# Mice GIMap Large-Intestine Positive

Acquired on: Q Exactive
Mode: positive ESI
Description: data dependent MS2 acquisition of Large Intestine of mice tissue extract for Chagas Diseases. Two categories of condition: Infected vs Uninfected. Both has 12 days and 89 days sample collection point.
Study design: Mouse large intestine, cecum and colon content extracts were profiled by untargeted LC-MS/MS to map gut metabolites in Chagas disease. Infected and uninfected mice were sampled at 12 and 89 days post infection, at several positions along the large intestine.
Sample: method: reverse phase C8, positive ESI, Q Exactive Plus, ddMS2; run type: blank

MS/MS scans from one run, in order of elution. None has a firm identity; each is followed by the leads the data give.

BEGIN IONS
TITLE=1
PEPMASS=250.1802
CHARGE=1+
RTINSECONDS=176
57.070 32 C4H9+
91.054 2 C7H7+
121.028 2 C7H5O2+
135.081 2 C9H11O+
138.055 7 C7H8NO2+
177.091 9 C11H13O2+ (C4H11N lost)
194.118 35 C11H16NO2+ (C4H8 lost)
208.133 2 C12H18NO2+ (C3H6 lost)
233.154 8 C15H21O2+ (NH3 lost)
250.180 100 C15H24NO2+ (precursor)
END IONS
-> Tentatively 3,5-ditert-butyl-4-hydroxybenzamide, CC(C)(C)c1cc(C(N)=O)cc(C(C)(C)C)c1O (C15H23NO2, [M+H]+). Likely class: Benzene and substituted derivatives. Estimated probability 0.60.
Possible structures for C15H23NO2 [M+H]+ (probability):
  3,5-ditert-butyl-4-hydroxybenzamide, CC(C)(C)c1cc(C(N)=O)cc(C(C)(C)C)c1O (0.60)
  2,3-ditert-butyl-4-hydroxybenzamide, CC(C)(C)c1c(O)ccc(C(N)=O)c1C(C)(C)C (0.04)
  none of these (0.36)

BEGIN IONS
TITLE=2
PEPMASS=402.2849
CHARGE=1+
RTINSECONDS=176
73.028 18 C3H5O2+
84.044 7 C4H6NO+
102.055 16 C4H8NO2+
116.071 10 C5H10NO2+
158.118 9 C8H16NO2+
172.133 19 C9H18NO2+
174.076 9 C7H12NO4+
230.139 21 C11H20NO4+
286.201 100 C15H28NO4+
402.285 70 C21H40NO6+ (precursor)
END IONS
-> Ion formula probably C21H40NO6+. Estimated probability 0.79.

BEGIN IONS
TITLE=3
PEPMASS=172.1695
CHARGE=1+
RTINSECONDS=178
57.070 11 C4H9+
74.060 6 C3H8NO+ (C7H14 lost)
88.076 22 C4H10NO+ (C6H12 lost)
95.086 10 C7H11+ (C3H11NO lost)
102.091 11 C5H12NO+ (C5H10 lost)
109.101 5 C8H13+ (C2H9NO lost)
116.107 5 C6H14NO+ (C4H8 lost)
130.123 8 C7H16NO+ (C3H6 lost)
155.107 5
172.170 100 C10H22NO+ (precursor)
END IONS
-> Tentatively Decanamide, CCCCCCCCCC(N)=O (C10H21NO, [M+H]+). Likely class: Fatty Acyls. Estimated probability 0.69.
Possible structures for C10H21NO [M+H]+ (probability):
  Decanamide, CCCCCCCCCC(N)=O (0.69)
  none of these (0.31)

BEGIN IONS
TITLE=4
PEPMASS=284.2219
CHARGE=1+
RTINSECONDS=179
55.055 27 C4H7+
57.070 77 C4H9+
69.070 39 C5H9+
81.070 22 C6H9+
95.086 28 C7H11+
142.159 29 C9H20N+
184.206 56 C12H26N+
226.253 57
243.032 25
261.042 100
END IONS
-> Ion formula probably C16H30NO3+. Estimated probability 0.83.

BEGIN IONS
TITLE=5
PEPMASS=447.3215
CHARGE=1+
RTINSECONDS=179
57.070 9 C4H9+
69.045 60 C3H5N2+
81.045 27 C4H5N2+
82.053 40
89.060 8
159.117 4 C12H15+
161.096 9 C11H13O+
219.175 5 C15H23O+
285.196 9 C18H25N2O+
447.322 100 C26H43N2O4+ (precursor)
END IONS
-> Ion formula probably C26H43N2O4+. Estimated probability 0.59.

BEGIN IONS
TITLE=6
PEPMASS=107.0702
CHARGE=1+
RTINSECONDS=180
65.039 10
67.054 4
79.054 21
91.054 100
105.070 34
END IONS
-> Composition C4H11O3+; not identified further. This scan alone may not settle the call. Some main peaks are unassigned, so the spectrum may be mixed.

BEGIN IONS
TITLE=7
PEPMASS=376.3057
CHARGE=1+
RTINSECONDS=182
83.086 18 C6H11+
89.060 26
93.070 21 C7H9+
95.086 40 C7H11+
107.086 40 C8H11+
109.101 22 C8H13+
121.101 29 C9H13+
135.117 100 C10H15+
151.097 52 C6H15O4+
191.180 46 C14H23+
END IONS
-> Likely formula C20H38O5 ([M+NH4]+, ion C20H42NO5+). Estimated probability 0.89.

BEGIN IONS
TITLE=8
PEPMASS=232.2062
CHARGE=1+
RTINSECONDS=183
55.055 14 C4H7+
83.086 37 C6H11+
93.070 14 C7H9+
107.086 26 C8H11+
121.101 23 C9H13+
135.117 27 C10H15+ (C6H11N lost)
174.128 16 C12H16N+ (C4H10 lost)
189.151 19 C13H19N+•
190.159 13 C13H20N+ (C3H6 lost)
232.206 100 C16H26N+ (precursor)
END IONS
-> Ion formula probably C16H26N+. Estimated probability 0.83.
Possible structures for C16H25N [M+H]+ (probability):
  Axisonitrile 3 [C16H25N], [C-]#[N+]C1C(C(C)C)CCC(C)C12C=C(C)CC2 (0.15)
  CC1=CC2(CC1)C(C)CCC(C(C)C)C2C#N (0.11)
  [C-]#[N+]C1CCC(C)=CC2C(C(C)C)CCC12C (0.09)
  none of these (0.65)

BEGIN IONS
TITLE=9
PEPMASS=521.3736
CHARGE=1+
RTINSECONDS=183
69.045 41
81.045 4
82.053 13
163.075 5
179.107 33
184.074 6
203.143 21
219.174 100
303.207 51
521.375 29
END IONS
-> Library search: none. Tentative formulas, best first: C33H49N2O3+ (94% of fragment height). Assuming C33H49N2O3+: fragment formulas: 303.207 C18H27N2O2+, 219.174 C15H23O+, 203.143 C14H19O+, 179.107 C11H15O2+, 163.075 C10H11O2+, 81.045 C4H5N2+, 69.045 C3H5N2+.

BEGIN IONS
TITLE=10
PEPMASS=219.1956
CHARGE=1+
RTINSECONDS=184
55.055 47 C4H7+
57.070 83 C4H9+
83.085 14 C6H11+
89.060 100
101.096 19 C6H13O+
107.070 16 C4H11O3+
119.086 12
121.101 14 C9H13+ (C3H14O3 lost)
133.101 13
203.143 76
END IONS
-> Likely formula C12H26O3 ([M+H]+, ion C12H27O3+). Likely class: Organooxygen compounds. Estimated probability 0.84.
Possible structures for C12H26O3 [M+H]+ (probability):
  1-[2-(2-butoxyethoxy)ethoxy]butane, CCCCOCCOCCOCCCC (0.36)
  none of these (0.64)

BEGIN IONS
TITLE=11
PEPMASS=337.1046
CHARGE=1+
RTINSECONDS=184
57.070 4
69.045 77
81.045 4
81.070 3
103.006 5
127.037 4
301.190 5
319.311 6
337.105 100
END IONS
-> Ion formula probably C18H18NaO5+. The call may need more than this one scan.

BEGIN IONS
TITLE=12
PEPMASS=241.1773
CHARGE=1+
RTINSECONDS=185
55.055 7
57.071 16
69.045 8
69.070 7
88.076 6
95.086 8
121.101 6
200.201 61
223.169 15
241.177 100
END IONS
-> Composition C12H26NaO3+; not identified further. Another ion of the same compound would help confirm this.

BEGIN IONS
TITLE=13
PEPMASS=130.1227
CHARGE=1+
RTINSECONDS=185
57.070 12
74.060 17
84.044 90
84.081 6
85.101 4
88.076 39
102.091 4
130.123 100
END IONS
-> Composition C7H16NO+; not identified further.

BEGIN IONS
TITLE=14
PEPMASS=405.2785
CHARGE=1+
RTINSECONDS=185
57.070 15 C4H9+
91.054 15 C7H7+
93.070 25 C7H9+
121.065 45 C8H9O+
185.096 12 C13H13O+
201.127 12 C14H17O+
307.169 15 C21H23O2+ (C7H14 lost)
321.185 100 C22H25O2+ (C6H12 lost)
349.216 17 C24H29O2+ (C4H8 lost)
405.279 49 C28H37O2+ (precursor)
END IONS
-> Ion formula probably C28H37O2+. Estimated probability 0.54.

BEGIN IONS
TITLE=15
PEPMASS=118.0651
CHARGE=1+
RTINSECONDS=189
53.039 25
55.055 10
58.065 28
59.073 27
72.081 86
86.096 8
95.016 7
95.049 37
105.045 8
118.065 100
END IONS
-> Composition C8H8N+; not identified further.
